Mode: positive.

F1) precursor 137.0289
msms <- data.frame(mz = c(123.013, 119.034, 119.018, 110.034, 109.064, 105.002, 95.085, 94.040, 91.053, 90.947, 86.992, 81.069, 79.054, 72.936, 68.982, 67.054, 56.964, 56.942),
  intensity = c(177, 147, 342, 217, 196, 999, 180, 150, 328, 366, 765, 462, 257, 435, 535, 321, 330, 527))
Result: Likely magnesium adduct ion: MgC2H9O5+. A better scan would help confirm this. Observed at 0.8 min.

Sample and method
Instrument: Orbitrap Fusion Lumos
Method: C18 HSS T3, positive mode
Run type: blank
Data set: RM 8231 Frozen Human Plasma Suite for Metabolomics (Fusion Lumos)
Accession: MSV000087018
